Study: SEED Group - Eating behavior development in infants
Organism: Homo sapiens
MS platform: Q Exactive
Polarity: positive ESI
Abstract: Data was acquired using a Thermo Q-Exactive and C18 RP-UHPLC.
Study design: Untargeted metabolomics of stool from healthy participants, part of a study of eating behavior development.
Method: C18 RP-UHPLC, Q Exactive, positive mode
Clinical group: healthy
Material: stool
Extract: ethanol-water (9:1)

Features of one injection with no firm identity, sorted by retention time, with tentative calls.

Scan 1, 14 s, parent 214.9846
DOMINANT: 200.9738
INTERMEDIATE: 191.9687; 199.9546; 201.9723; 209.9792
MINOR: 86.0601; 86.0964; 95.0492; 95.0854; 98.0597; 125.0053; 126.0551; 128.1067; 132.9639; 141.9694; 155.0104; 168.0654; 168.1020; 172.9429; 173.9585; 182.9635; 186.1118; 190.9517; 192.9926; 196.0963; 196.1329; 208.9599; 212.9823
No annotation.

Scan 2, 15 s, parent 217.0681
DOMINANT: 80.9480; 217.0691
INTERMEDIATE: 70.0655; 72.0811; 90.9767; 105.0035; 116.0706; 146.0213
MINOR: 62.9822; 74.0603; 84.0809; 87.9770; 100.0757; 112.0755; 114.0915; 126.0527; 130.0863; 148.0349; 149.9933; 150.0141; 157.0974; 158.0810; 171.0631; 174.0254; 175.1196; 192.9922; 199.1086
By mass alone: 74.0603 C3H8NO+, 70.0655 C4H8N+. Often a marker: 70.0655 (proline immonium); isomers are possible.

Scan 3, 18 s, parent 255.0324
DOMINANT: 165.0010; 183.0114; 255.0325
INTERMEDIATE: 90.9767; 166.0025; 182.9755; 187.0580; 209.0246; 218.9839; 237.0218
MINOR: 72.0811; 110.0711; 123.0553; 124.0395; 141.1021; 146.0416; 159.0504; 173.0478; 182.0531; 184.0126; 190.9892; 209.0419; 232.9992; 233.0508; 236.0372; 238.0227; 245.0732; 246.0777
Losses from the precursor: H2O to 237.0218. Ranked ion formulas (unconfirmed): C11H11O5S+ (score 0.22, explains 33%).
